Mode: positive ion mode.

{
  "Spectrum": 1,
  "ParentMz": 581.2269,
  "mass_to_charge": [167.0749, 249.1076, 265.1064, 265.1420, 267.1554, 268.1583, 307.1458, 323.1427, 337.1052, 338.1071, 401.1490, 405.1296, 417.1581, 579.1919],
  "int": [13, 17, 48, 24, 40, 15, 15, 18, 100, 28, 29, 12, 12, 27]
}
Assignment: Ranked ion formulas (unconfirmed): C26H37N4O9S+, score 0.29. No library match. Retention time: 2.8 min.

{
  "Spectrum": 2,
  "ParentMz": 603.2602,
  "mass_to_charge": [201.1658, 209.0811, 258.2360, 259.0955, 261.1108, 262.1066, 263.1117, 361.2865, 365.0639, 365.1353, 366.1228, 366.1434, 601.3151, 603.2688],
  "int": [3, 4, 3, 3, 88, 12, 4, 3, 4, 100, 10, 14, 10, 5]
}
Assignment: Ranked ion formulas (unconfirmed): C35H39O9+, score 0.18. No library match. Retention time: 5.9 min.

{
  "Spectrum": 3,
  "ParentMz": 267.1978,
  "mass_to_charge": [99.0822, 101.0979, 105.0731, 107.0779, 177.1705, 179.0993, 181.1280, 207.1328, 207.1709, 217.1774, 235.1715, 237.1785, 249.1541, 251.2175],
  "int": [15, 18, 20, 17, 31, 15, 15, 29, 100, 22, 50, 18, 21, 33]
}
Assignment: Mass differences fit CH4O to 235.1715. Fragments with one fitting formula: 101.0979 C6H13O+, 99.0822 C6H11O+. No confident formula. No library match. Retention time: 6.0 min.

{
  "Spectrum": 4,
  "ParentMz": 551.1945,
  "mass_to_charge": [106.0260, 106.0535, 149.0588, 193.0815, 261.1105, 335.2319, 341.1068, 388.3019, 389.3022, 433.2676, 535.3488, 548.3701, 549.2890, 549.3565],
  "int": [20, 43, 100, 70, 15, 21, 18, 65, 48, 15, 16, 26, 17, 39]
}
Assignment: Tentative composition C30H31O10+. This scan alone may not settle the call. Much of the strong signal is not assigned to this ion. Retention time: 6.1 min.

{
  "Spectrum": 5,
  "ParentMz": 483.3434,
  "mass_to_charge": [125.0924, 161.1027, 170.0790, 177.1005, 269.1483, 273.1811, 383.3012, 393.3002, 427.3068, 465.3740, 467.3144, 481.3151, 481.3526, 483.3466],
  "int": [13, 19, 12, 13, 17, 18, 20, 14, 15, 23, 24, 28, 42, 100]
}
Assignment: Tentative composition C29H48NaO4+. This ion alone may not settle the call. Much of the strong signal is not assigned to this ion. Retention time: 7.2 min.

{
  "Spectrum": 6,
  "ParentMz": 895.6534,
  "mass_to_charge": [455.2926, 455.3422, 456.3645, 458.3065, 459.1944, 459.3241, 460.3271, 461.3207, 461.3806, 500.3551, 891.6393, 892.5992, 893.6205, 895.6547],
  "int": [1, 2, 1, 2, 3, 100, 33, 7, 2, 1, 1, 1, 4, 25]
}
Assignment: Tentative composition C60H88NaO4+. Retention time: 8.1 min.

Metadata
Organism or sample type: Homo sapiens
Mass spectrometer: maXis
Material: skin swab
Method: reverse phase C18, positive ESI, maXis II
Extract: 80% methanol
Clinical group: deceased
Treatment: decomposition of donor body outdoors
Title: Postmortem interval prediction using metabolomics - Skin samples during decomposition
